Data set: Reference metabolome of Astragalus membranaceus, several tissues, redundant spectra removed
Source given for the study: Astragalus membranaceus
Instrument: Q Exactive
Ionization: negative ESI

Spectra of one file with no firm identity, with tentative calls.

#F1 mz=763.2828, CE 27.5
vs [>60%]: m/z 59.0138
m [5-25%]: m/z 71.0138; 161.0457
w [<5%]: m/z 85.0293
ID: Likely formula C36H46O15 ([M+HCOO]-, ion C37H47O17-). (p = 0.73).
Assigned peaks: 59.0138: C2H3O2- | 71.0138: C3H3O2- | 161.0457: C6H9O5-

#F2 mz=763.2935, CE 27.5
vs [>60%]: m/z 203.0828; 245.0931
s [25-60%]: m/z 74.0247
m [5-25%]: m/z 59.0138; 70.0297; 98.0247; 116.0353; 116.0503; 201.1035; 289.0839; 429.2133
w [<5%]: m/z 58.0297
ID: By mass alone: 116.0503 C8H6N-, 116.0353 C4H6NO3-, 98.0247 C4H4NO2-, 74.0247 C2H4NO2-, 70.0297 C3H4NO-, 59.0138 C2H3O2-. Commonly read as 74.0247 (glycinate), though other structures fit. No formula scored well. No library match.

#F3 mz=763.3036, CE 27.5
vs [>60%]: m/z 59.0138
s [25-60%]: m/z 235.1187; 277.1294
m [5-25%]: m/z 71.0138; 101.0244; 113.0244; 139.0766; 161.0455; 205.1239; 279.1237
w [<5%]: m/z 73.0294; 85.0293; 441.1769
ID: By mass alone: 113.0244 C5H5O3-, 101.0244 C4H5O3-, 71.0138 C3H3O2-, 59.0138 C2H3O2-. No formula scored well. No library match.

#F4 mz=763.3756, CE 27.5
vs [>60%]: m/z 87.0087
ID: Tentative composition C36H59O17-. (p = 0.54).
Assigned peaks: 87.0087: C3H3O3-

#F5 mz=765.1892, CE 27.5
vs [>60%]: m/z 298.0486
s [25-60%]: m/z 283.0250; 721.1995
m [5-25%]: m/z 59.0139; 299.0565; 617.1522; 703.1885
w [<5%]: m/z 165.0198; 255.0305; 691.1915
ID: Likely formula C34H38O20 ([M-H]-, ion C34H37O20-). (p = 0.71).
Assigned peaks: 59.0139: C2H3O2- | 298.0486: C16H10O6-• | 299.0565: C16H11O6- | 617.1522: C29H29O15- (C5H8O5 lost) | 691.1915: C32H35O17- (C2H2O3 lost) | 703.1885: C33H35O17- (CH2O3 lost) | 721.1995: C33H37O18- (CO2 lost)

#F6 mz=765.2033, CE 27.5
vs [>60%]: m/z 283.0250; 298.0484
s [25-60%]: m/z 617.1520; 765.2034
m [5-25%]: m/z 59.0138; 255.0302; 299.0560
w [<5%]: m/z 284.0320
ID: Tentative composition C38H37O17-. (p = 0.81).
Assigned peaks: 59.0138: C2H3O2- | 298.0484: C16H10O6-• | 299.0560: C16H11O6- | 617.1520: C29H29O15- (C9H8O2 lost) | 765.2034: C38H37O17- (precursor)

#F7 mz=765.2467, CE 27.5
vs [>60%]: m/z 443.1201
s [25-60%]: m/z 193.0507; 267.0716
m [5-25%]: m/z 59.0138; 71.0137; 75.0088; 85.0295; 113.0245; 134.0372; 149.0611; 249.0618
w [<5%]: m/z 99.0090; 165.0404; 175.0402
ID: By mass alone: 113.0245 C5H5O3-, 85.0295 C4H5O2-, 75.0088 C2H3O3-, 71.0137 C3H3O2-, 59.0138 C2H3O2-. Commonly read as 113.0245 (hexuronic acid or hexose fragment), though other structures fit. No formula scored well. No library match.

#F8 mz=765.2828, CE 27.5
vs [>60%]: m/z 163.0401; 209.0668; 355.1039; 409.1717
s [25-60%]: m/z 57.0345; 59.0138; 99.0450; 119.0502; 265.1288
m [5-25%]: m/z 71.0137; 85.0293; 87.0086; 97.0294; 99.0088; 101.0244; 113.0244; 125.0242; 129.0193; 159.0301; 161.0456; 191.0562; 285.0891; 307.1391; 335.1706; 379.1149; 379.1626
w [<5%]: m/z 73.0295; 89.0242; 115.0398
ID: Tentative composition C33H49O20-. (p = 0.66).
Assigned peaks: 57.0345: C3H5O- | 59.0138: C2H3O2- | 71.0137: C3H3O2- | 85.0293: C4H5O2- | 87.0086: C3H3O3- | 97.0294: C5H5O2- | 99.0088: C4H3O3- | 99.0450: C5H7O2- | 101.0244: C4H5O3- | 113.0244: C5H5O3- | 119.0502: C8H7O- | 125.0242: C6H5O3- | 129.0193: C5H5O4- | 159.0301: C6H7O5- | 161.0456: C6H9O5- | 163.0401: C9H7O3- | 191.0562: C7H11O6- | 209.0668: C7H13O7- | 265.1288: C11H21O7- | 335.1706: C15H27O8- | 355.1039: C16H19O9- | 379.1149: C29H15O- | 379.1626: C16H27O10- | 409.1717: C17H29O11-

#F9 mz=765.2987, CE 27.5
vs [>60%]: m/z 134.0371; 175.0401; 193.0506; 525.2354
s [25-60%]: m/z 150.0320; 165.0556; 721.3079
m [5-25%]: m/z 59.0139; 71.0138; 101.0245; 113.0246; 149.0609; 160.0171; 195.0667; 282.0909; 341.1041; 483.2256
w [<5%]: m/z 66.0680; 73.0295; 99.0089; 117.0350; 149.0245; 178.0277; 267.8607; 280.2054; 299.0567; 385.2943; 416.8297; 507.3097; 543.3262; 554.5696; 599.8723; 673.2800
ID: Tentative composition C37H49O17-. (p = 0.78).
Assigned peaks: 59.0139: C2H3O2- | 71.0138: C3H3O2- | 101.0245: C4H5O3- | 113.0246: C5H5O3- | 134.0371: C8H6O2-• | 149.0245: C8H5O3- | 149.0609: C9H9O2- | 150.0320: C8H6O3-• | 165.0556: C9H9O3- | 175.0401: C10H7O3- | 193.0506: C10H9O4- | 195.0667: C10H11O4- | 299.0567: C16H11O6- | 341.1041: C19H17O6- | 483.2256: C24H35O10- | 525.2354: C26H37O11- | 721.3079: C36H49O15- (CO2 lost)

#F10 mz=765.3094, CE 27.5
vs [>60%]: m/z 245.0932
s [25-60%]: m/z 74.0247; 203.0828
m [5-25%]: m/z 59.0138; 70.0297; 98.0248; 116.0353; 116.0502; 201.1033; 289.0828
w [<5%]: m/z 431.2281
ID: By mass alone: 116.0502 C8H6N-, 116.0353 C4H6NO3-, 98.0248 C4H4NO2-, 74.0247 C2H4NO2-, 70.0297 C3H4NO-, 59.0138 C2H3O2-. Commonly read as 74.0247 (glycinate), though other structures fit. No formula scored well. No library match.

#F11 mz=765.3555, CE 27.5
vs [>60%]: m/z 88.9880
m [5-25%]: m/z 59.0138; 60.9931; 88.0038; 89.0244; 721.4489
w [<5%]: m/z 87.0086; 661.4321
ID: By mass alone: 89.0244 C3H5O3-, 59.0138 C2H3O2-. Commonly read as 89.0244 (lactate), though other structures fit. No formula scored well. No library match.

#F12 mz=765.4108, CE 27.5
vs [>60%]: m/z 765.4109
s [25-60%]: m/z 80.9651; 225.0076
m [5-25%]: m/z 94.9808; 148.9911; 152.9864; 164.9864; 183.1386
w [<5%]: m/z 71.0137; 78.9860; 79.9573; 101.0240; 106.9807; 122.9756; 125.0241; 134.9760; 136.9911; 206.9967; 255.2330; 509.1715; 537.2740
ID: Tentative composition C37H65O14S-. (p = 0.50).
Assigned peaks: 71.0137: C3H3O2- | 78.9860: CH3O2S- | 80.9651: HO3S- | 94.9808: CH3O3S- | 106.9807: C2H3O3S- | 125.0241: C6H5O3- | 134.9760: C3H3O4S- | 136.9911: C3H5O4S- | 148.9911: C4H5O4S- | 152.9864: C3H5O5S- | 164.9864: C4H5O5S- | 183.1386: C11H19O2- | 206.9967: C6H7O6S- | 225.0076: C6H9O7S- | 255.2330: C16H31O2- | 509.1715: C21H33O12S- | 537.2740: C25H45O10S- | 765.4109: C37H65O14S- (precursor)

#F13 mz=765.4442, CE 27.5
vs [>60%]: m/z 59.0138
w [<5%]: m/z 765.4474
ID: Tentative composition C41H65O13-. (p = 0.68).
Chance of each structure for C40H64O11 [M+HCOO]-: 0.20 cumingianoside E, CC(=O)OCC1OC(OC2CC3C(C)(C)C(OC(C)=O)CCC3(C)C3CCC45CC4(CCC5C(C)CC(O)C4OC4(C)C)C23C)C(O)C(O)C1O | 0.80 not listed
Assigned peaks: 59.0138: C2H3O2- | 765.4474: C41H65O13- (precursor)

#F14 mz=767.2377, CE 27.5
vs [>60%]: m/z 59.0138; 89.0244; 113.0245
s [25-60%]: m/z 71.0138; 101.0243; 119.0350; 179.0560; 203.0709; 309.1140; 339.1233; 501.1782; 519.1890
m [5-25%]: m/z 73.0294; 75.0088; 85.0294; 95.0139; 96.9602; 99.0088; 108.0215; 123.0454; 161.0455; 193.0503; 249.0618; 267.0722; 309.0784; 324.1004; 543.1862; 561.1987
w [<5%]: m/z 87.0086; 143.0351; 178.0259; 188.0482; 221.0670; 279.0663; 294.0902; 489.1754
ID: Likely formula C35H44O19 ([M-H]-, ion C35H43O19-). (p = 0.83).
Assigned peaks: 59.0138: C2H3O2- | 71.0138: C3H3O2- | 73.0294: C3H5O2- | 75.0088: C2H3O3- | 85.0294: C4H5O2- | 87.0086: C3H3O3- | 89.0244: C3H5O3- | 95.0139: C5H3O2- | 99.0088: C4H3O3- | 101.0243: C4H5O3- | 113.0245: C5H5O3- | 119.0350: C4H7O4- | 123.0454: C7H7O2- | 143.0351: C6H7O4- | 161.0455: C6H9O5- | 179.0560: C6H11O6- | 193.0503: C10H9O4- | 203.0709: C12H11O3- | 221.0670: C8H13O7- | 249.0618: C9H13O8- | 267.0722: C9H15O9- | 279.0663: C17H11O4- | 309.0784: C18H13O5- | 309.1140: C19H17O4- | 324.1004: C19H16O5-• | 339.1233: C20H19O5- | 501.1782: C26H29O10- | 519.1890: C26H31O11- | 543.1862: C28H31O11- | 561.1987: C28H33O12-

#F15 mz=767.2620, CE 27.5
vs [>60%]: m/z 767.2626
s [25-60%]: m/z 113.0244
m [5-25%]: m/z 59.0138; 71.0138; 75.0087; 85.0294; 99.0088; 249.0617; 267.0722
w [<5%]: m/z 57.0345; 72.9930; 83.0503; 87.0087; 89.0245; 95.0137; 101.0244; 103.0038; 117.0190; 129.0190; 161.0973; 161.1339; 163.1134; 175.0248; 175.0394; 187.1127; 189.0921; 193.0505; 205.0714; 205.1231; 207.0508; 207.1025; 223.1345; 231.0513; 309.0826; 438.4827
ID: Likely formula C32H48O21 ([M-H]-, ion C32H47O21-). (p = 0.75).
Assigned peaks: 57.0345: C3H5O- | 59.0138: C2H3O2- | 71.0138: C3H3O2- | 72.9930: C2HO3- | 75.0087: C2H3O3- | 85.0294: C4H5O2- | 87.0087: C3H3O3- | 89.0245: C3H5O3- | 95.0137: C5H3O2- | 99.0088: C4H3O3- | 103.0038: C3H3O4- | 113.0244: C5H5O3- | 117.0190: C4H5O4- | 129.0190: C5H5O4- | 161.0973: C11H13O- | 161.1339: C12H17- | 175.0248: C6H7O6- | 187.1127: C13H15O- | 205.0714: C8H13O6- | 205.1231: C13H17O2- | 207.1025: C12H15O3- | 231.0513: C9H11O7- | 249.0617: C9H13O8- | 267.0722: C9H15O9- | 767.2626: C32H47O21- (precursor)

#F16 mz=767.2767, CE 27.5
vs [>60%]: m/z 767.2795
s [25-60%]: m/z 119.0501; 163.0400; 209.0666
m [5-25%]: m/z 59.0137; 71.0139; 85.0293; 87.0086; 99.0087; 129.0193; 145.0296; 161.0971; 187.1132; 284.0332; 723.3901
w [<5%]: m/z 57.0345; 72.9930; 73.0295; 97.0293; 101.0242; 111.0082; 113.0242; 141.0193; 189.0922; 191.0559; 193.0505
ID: Likely formula C36H48O18 ([M-H]-, ion C36H47O18-). (p = 0.78).
Assigned peaks: 57.0345: C3H5O- | 59.0137: C2H3O2- | 71.0139: C3H3O2- | 73.0295: C3H5O2- | 85.0293: C4H5O2- | 87.0086: C3H3O3- | 97.0293: C5H5O2- | 99.0087: C4H3O3- | 101.0242: C4H5O3- | 113.0242: C5H5O3- | 119.0501: C8H7O- | 129.0193: C5H5O4- | 145.0296: C9H5O2- | 161.0971: C11H13O- | 163.0400: C9H7O3- | 187.1132: C13H15O- | 189.0922: C12H13O2- | 191.0559: C7H11O6- | 193.0505: C10H9O4- | 209.0666: C7H13O7- | 284.0332: C15H8O6-• | 767.2795: C36H47O18- (precursor)
